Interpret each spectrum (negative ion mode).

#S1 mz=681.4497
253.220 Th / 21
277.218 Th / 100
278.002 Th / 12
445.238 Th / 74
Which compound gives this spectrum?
Ion formula C36H67NaO8P-; adduct and structure open. This ion alone may not settle the call. RT 9.6 min. Collision energy 30.

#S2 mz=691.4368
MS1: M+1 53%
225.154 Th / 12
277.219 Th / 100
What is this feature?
Ion formula C39H64O8P-; adduct and structure open. This scan alone may not settle the call. RT 9.5 min. Collision energy 30.

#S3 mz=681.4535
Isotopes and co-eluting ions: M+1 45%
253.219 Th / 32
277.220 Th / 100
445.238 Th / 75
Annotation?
Ion formula C38H66O8P-; adduct and structure open. This scan alone may not settle the call. RT 9.6 min. Collision energy 30.

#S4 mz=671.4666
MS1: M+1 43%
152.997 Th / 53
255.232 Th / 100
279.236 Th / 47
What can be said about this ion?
Ion C37H68O8P-, likely [M-H]- of C37H69O8P; structure open. This scan alone may not settle the call. RT 9.8 min. Collision energy 30.
Fragment ions: 152.997 C3H6O5P-; 255.232 C16H31O2-

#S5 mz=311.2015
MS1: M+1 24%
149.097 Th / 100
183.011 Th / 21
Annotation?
Ion C21H27O2-, likely [M-H]- of C21H28O2; structure open. RT 9.8 min. Collision energy 30.
Ranked candidates for C21H28O2 [M-H]-: 2-[(3,5-diethyl-2-hydroxyphenyl)methyl]-4,6-diethylphenol, CCc1cc(CC)c(O)c(Cc2cc(CC)cc(CC)c2O)c1: 10%; Cc1cc(Cc2cc(C)c(C(C)C)cc2O)c(O)cc1C(C)C: 7%; 2-tert-butyl-6-[(3-tert-butyl-2-hydroxyphenyl)methyl]phenol, CC(C)(C)c1cccc(Cc2cccc(C(C)(C)C)c2O)c1O: 6%; 4-tert-butyl-2-[(5-tert-butyl-2-hydroxyphenyl)methyl]phenol, CC(C)(C)c1ccc(O)c(Cc2cc(C(C)(C)C)ccc2O)c1: 6%; something else: 71%
Fragment ions: 149.097 C10H13O-

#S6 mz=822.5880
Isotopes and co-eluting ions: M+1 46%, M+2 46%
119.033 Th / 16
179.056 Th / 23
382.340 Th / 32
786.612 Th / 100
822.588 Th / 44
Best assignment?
A weak lead: HexCer 38:1;O4, C44H85NO10, [M+Cl]-. This ion alone may not settle the call. RT 10.1 min. Collision energy 30.
Fragment ions: 179.056 C6H11O6-; 786.612 C44H84NO10- loss of HCl; 822.588 C44H85ClNO10- precursor

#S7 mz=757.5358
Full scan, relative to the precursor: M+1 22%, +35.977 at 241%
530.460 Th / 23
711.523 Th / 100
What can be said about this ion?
Ion formula probably C41H74NO11-. The selected precursor is its M+1 isotope peak. RT 9.6 min. Collision energy 30.

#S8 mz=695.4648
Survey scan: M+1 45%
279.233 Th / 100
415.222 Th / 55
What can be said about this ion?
Ion formula C39H68O8P-; adduct and structure open. RT 9.9 min. Collision energy 30.
Fragment ions: 279.233 C18H31O2-

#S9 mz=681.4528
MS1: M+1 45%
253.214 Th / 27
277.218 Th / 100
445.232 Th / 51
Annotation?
Ion formula probably C36H67NaO8P-. This ion alone may not settle the call. RT 10.0 min. Collision energy 30.
Fragment ions: 253.214 C14H30NaO2-; 277.218 C18H29O2-; 445.232 C20H39NaO7P-

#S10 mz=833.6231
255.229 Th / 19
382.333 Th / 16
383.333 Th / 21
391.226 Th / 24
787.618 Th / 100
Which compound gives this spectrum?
Ion formula probably C45H86NO12-. The selected precursor is its M+1 isotope peak. The spectrum may be mixed. RT 10.0 min. Collision energy 30.

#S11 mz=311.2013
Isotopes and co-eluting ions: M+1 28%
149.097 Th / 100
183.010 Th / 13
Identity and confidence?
Ion C21H27O2-, likely [M-H]- of C21H28O2; structure open. Likely class: Benzene and substituted derivatives. RT 9.7 min. Collision energy 30.
Ranked candidates for C21H28O2 [M-H]-: 2-[(3,5-diethyl-2-hydroxyphenyl)methyl]-4,6-diethylphenol, CCc1cc(CC)c(O)c(Cc2cc(CC)cc(CC)c2O)c1: 10%; Cc1cc(Cc2cc(C)c(C(C)C)cc2O)c(O)cc1C(C)C: 7%; 2-tert-butyl-6-[(3-tert-butyl-2-hydroxyphenyl)methyl]phenol, CC(C)(C)c1cccc(Cc2cccc(C(C)(C)C)c2O)c1O: 6%; 4-tert-butyl-2-[(5-tert-butyl-2-hydroxyphenyl)methyl]phenol, CC(C)(C)c1ccc(O)c(Cc2cc(C(C)(C)C)ccc2O)c1: 6%; something else: 71%
Fragment ions: 149.097 C10H13O-

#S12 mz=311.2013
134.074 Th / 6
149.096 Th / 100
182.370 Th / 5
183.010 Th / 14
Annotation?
Ion C21H27O2-, likely [M-H]- of C21H28O2; structure open. RT 9.5 min. Collision energy 30.
Ranked candidates for C21H28O2 [M-H]-: 2-[(3,5-diethyl-2-hydroxyphenyl)methyl]-4,6-diethylphenol, CCc1cc(CC)c(O)c(Cc2cc(CC)cc(CC)c2O)c1: 13%; 4-tert-butyl-2-[(5-tert-butyl-2-hydroxyphenyl)methyl]phenol, CC(C)(C)c1ccc(O)c(Cc2cc(C(C)(C)C)ccc2O)c1: 6%; Cc1ccc(C(C)C)c(O)c1Cc1c(C)ccc(C(C)C)c1O: 5%; something else: 76%
Fragment ions: 149.096 C10H13O-

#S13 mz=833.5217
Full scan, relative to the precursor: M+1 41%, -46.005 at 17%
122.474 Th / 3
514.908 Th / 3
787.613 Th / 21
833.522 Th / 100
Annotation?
Ion formula C43H78O13P-; adduct and structure open. This scan alone may not settle the call. RT 10.0 min. Collision energy 30.

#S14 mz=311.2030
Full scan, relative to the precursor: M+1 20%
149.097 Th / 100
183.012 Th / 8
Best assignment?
Ion C21H27O2-, likely [M-H]- of C21H28O2; structure open. RT 9.6 min. Collision energy 30.
Ranked candidates for C21H28O2 [M-H]-: 4-tert-butyl-2-[(5-tert-butyl-2-hydroxyphenyl)methyl]phenol, CC(C)(C)c1ccc(O)c(Cc2cc(C(C)(C)C)ccc2O)c1: 11%; Cc1ccc(C(C)C)c(O)c1Cc1c(C)ccc(C(C)C)c1O: 9%; 2-tert-butyl-6-[(3-tert-butyl-2-hydroxyphenyl)methyl]phenol, CC(C)(C)c1cccc(Cc2cccc(C(C)(C)C)c2O)c1O: 5%; 4-butan-2-yl-2-[(5-butan-2-yl-2-hydroxyphenyl)methyl]phenol, CCC(C)c1ccc(O)c(Cc2cc(C(C)CC)ccc2O)c1: 4%; Cc1cc(Cc2cc(C)c(C(C)C)cc2O)c(O)cc1C(C)C: 3%; something else: 68%
Fragment ions: 149.097 C10H13O-

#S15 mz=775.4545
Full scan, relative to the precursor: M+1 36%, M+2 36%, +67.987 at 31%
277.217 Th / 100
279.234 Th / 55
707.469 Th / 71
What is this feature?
Ion formula probably C41H69NaO10P-. This ion alone may not settle the call. RT 9.4 min. Collision energy 30.

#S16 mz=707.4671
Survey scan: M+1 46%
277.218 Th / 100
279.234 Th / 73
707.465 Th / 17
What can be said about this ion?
Ion C40H68O8P-, likely [M-H]- of C40H69O8P; structure open. Likely class: Glycerophospholipids. RT 10.0 min. Collision energy 30.
Ranked candidates for C40H69O8P [M-H]-: CCCCCC=CCC=CCC=CCCCCC(=O)OCC(COP(=O)(O)OC)OC(=O)CCCCCCCC=CCC=CCCCCC (in silico): 16%; something else: 84%
Fragment ions: 277.218 C18H29O2-; 707.465 C40H68O8P- precursor

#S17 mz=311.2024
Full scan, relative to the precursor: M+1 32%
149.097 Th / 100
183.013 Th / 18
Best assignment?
Ion C21H27O2-, likely [M-H]- of C21H28O2; structure open. Likely class: Benzene and substituted derivatives. RT 10.0 min. Collision energy 30.
Ranked candidates for C21H28O2 [M-H]-: 2-[(3,5-diethyl-2-hydroxyphenyl)methyl]-4,6-diethylphenol, CCc1cc(CC)c(O)c(Cc2cc(CC)cc(CC)c2O)c1: 10%; Cc1cc(Cc2cc(C)c(C(C)C)cc2O)c(O)cc1C(C)C: 7%; 2-tert-butyl-6-[(3-tert-butyl-2-hydroxyphenyl)methyl]phenol, CC(C)(C)c1cccc(Cc2cccc(C(C)(C)C)c2O)c1O: 6%; 4-tert-butyl-2-[(5-tert-butyl-2-hydroxyphenyl)methyl]phenol, CC(C)(C)c1ccc(O)c(Cc2cc(C(C)(C)C)ccc2O)c1: 6%; something else: 71%
Fragment ions: 149.097 C10H13O-

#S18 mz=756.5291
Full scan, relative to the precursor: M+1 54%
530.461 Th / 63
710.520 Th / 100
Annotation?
Ion formula probably C41H74NO11-. RT 9.7 min. Collision energy 30.
Fragment ions: 710.520 C40H72NO9- loss of CH2O2

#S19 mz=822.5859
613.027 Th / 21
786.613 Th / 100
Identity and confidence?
Ion formula probably C44H85ClNO10-. This ion alone may not settle the call. RT 10.0 min. Collision energy 30.
Fragment ions: 786.613 C44H84NO10- loss of HCl

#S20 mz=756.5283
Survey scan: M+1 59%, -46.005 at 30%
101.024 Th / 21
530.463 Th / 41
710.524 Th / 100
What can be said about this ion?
Ion formula probably C41H74NO11-. This scan alone may not settle the call. RT 9.5 min. Collision energy 30.

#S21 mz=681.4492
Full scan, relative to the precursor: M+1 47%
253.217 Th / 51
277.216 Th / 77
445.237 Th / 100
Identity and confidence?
[M-H]- of C38H67O8P: CCC=CCC=CCC=CCCCCCCCC(=O)OC(COC(=O)CCCCCCCC=CCCCCCC)COP(=O)(O)OC, or an isomer much like it. Likely class: Glycerophospholipids. RT 9.9 min. Collision energy 30.
Ranked candidates for C38H67O8P [M-H]-: CCC=CCC=CCC=CCCCCCCCC(=O)OC(COC(=O)CCCCCCCC=CCCCCCC)COP(=O)(O)OC: 13%; CCC=CCC=CCC=CCCCCCCCC(=O)OCC(COP(=O)(O)OC)OC(=O)CCCCCCCC=CCCCCCC (in silico): 6%; CCC=CCC=CCC=CCCCCCCCC(=O)OC(COC(=O)CCCCCCCC=CCCCCC)COP(=O)(O)OCC: 3%; something else: 78%
Fragment ions: 253.217 C16H29O2-; 277.216 C18H29O2-; 445.237 C22H38O7P-

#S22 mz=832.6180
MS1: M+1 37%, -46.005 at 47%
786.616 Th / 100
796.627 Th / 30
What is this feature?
Ion formula C45H86NO12-; adduct and structure open. This scan alone may not settle the call. RT 10.0 min. Collision energy 30.

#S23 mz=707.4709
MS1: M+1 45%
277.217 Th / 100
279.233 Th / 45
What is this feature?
Ion C40H68O8P-, likely [M-H]- of C40H69O8P; structure open. RT 10.1 min. Collision energy 30.
Ranked candidates for C40H69O8P [M-H]-: CCCCCC=CCC=CCC=CCCCCC(=O)OCC(COP(=O)(O)OC)OC(=O)CCCCCCCC=CCC=CCCCCC (in silico): 16%; something else: 84%
Fragment ions: 277.217 C18H29O2-; 279.233 C18H31O2-

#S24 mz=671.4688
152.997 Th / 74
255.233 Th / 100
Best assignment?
Ion C37H68O8P-, likely [M-H]- of C37H69O8P; structure open. This scan alone may not settle the call. RT 10.0 min. Collision energy 30.
Fragment ions: 255.233 C16H31O2-

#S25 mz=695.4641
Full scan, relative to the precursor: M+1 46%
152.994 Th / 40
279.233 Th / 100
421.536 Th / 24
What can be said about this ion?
Ion C39H68O8P-, likely [M-H]- of C39H69O8P; structure open. RT 9.6 min. Collision energy 30.
Fragment ions: 279.233 C18H31O2-

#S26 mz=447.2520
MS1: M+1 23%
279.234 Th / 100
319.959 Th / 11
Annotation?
[M-H]- of C22H41O7P; a weak lead is CCCCCC=CCC=CCCCCCCCC(=O)OCC(O)COP(=O)(O)OC or something close to it. This scan alone may not settle the call. RT 9.6 min. Collision energy 30.
Ranked candidates for C22H41O7P [M-H]-: CCCCCC=CCC=CCCCCCCCC(=O)OCC(O)COP(=O)(O)OC: 51%; CCCCCC=CCC=CCCCCCCCC(=O)OC(CO)COP(=O)(O)OC (in silico): 5%; something else: 44%
Fragment ions: 279.234 C18H31O2-

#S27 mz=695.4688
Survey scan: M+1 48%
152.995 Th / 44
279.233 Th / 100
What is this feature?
Ion C39H68O8P-, likely [M-H]- of C39H69O8P; structure open. RT 9.8 min. Collision energy 30.
Fragment ions: 152.995 C3H6O5P-; 279.233 C18H31O2-

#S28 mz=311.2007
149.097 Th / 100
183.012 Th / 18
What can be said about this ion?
Ion C21H27O2-, likely [M-H]- of C21H28O2; structure open. RT 10.1 min. Collision energy 30.
Ranked candidates for C21H28O2 [M-H]-: 2-[(3,5-diethyl-2-hydroxyphenyl)methyl]-4,6-diethylphenol, CCc1cc(CC)c(O)c(Cc2cc(CC)cc(CC)c2O)c1: 10%; Cc1cc(Cc2cc(C)c(C(C)C)cc2O)c(O)cc1C(C)C: 7%; 2-tert-butyl-6-[(3-tert-butyl-2-hydroxyphenyl)methyl]phenol, CC(C)(C)c1cccc(Cc2cccc(C(C)(C)C)c2O)c1O: 6%; 4-tert-butyl-2-[(5-tert-butyl-2-hydroxyphenyl)methyl]phenol, CC(C)(C)c1ccc(O)c(Cc2cc(C(C)(C)C)ccc2O)c1: 6%; something else: 71%
Fragment ions: 149.097 C10H13O-

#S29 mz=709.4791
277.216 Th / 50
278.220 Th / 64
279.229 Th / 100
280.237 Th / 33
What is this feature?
Ion formula C40H70O8P-; adduct and structure open. This scan alone may not settle the call. Some main peaks are unassigned, so the spectrum may be mixed. RT 9.8 min. Collision energy 30.

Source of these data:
Organism: Ipomoea batatas
Mass spectrometer: Shimadzu LCMS-9030
Extract: 80% methanol
Method: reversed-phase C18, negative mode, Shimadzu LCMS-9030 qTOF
Material: leaves
Strain: Atacama
Run details: number: 2; chromatography: Reversed phase; Shim pack Velox C18 (100 x 2.1 mm, 2.7 um)
Title: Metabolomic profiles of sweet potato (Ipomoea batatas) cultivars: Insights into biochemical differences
